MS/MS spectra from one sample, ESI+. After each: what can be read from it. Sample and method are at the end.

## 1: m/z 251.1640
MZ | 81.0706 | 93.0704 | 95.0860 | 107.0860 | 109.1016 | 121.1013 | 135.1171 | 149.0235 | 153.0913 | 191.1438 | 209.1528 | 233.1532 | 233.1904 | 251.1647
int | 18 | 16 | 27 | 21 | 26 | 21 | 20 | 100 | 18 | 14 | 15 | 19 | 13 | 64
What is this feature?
Mass differences fit H2O to 233.1532, C2H4O2 to 191.1438. Composition C15H23O3+; not identified further. This scan alone may not settle the call. Confidence 0.98. RT 10.3 min.

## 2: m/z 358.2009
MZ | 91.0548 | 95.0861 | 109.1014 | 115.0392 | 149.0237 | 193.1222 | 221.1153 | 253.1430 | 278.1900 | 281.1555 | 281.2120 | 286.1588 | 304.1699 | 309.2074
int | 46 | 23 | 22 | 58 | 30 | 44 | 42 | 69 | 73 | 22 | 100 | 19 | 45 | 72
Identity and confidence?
Mass differences fit 3 H2O to 304.1699. Small ions: 115.0392 C5H7O3+, 109.1014 C8H13+, 95.0861 C7H11+, 91.0548 C7H7+. Formula: undetermined. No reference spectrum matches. RT 10.5 min.

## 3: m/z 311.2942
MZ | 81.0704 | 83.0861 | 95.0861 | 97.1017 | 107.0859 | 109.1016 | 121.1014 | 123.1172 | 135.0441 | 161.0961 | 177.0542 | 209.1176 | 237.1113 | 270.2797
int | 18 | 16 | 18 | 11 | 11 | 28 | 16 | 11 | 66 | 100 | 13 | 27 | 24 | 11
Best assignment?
Assigned ions: 123.1172 C9H15+, 121.1014 C9H13+, 109.1016 C8H13+, 95.0861 C7H11+, 83.0861 C6H11+, 81.0704 C6H9+. Composition C20H39O2+; not identified further. RT 11.0 min.

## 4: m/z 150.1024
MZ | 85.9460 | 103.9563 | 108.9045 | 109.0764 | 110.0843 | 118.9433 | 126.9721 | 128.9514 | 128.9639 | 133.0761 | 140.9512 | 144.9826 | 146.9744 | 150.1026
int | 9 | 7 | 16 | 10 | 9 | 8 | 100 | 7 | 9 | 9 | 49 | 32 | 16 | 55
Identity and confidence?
Composition C8H12N3+; not identified further. This scan alone may not settle the call. Some main peaks are unassigned, so the spectrum may be mixed. RT 13.1 min.

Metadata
Source given for the study: environmental samples
Mass spectrometer: Q Exactive
Preparation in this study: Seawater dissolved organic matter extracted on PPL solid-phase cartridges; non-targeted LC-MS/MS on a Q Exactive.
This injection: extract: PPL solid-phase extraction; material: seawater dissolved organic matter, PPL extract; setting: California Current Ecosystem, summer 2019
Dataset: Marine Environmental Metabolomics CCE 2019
